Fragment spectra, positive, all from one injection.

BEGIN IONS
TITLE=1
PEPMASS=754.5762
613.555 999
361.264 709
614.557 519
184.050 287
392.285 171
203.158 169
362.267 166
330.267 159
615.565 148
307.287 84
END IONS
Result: Precursor loses C2H8NO4P to 613.555. Ion formula probably C43H81NO7P+. Confidence 0.52. Observed at 8.6 min.

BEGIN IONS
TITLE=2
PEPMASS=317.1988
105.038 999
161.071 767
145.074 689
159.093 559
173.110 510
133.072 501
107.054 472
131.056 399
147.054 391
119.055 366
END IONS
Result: Not annotated. Observed at 8.6 min.

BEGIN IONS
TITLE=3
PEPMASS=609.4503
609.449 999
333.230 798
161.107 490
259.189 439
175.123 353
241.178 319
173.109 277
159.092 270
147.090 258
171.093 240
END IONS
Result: Small ions: 161.107 C10H13N2+. Observed at 8.7 min.

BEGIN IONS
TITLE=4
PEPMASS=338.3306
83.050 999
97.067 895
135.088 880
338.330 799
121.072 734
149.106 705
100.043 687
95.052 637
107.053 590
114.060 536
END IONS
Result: No confident match or formula. Observed at 8.7 min.

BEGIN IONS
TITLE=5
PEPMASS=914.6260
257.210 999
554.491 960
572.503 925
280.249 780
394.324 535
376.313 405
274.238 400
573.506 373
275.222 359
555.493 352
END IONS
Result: Not annotated. Observed at 8.7 min.

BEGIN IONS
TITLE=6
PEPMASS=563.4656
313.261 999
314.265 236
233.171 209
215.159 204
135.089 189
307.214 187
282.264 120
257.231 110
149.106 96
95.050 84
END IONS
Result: Small ions: 95.050 C6H7O+. Observed at 8.9 min.

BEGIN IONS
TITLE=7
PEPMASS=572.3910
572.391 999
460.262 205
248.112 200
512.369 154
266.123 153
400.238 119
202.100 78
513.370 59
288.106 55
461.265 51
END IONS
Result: Precursor loses C2H4O2 to 512.369. Observed at 8.9 min.

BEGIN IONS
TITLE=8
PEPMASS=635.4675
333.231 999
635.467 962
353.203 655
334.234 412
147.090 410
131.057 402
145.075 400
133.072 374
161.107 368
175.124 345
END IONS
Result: Small ions: 161.107 C10H13N2+. Observed at 8.9 min.

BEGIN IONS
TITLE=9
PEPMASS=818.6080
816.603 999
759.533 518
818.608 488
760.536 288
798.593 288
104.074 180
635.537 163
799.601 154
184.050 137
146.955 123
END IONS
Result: Precursor loses C3H9N to 759.533. Observed at 9.0 min.

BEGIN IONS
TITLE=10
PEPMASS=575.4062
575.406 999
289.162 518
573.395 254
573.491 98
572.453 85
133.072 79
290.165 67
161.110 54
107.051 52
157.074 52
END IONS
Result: No annotation. Observed at 9.1 min.

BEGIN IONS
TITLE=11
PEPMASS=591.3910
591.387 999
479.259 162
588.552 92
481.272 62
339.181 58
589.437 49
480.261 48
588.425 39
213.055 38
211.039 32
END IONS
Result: Not annotated. Observed at 9.1 min.

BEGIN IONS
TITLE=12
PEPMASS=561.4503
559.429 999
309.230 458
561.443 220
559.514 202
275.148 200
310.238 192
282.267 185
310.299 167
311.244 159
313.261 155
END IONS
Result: Unassigned. Observed at 9.2 min.

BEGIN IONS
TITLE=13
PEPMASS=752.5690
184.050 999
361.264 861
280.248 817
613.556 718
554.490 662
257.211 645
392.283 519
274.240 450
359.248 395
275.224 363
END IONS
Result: Unassigned. Observed at 9.4 min.

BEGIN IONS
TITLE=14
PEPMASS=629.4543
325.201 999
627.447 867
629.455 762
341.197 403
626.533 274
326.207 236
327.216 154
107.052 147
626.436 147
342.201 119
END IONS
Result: Unassigned. Observed at 9.6 min.

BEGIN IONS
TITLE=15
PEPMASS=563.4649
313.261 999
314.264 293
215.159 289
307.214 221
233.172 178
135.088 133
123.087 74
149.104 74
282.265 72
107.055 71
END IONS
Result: Formula candidates: C30H63N2O7+, score 0.62. If right, neutral C30H62N2O7, [M+H]+. Observed at 9.6 min.

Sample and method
Organism: Sarcophyton glaucum
Acquired on: maXis
Extract: dichloromethane-methanol (1:1)
Genotype: clade D
Latitude and longitude as deposited: 7.08 N, 134.26 E
Material: soft coral tissue, dried
Method: C18 reverse phase, ESI positive, maXis
Data set: Sarcophyton coral samples from Palau
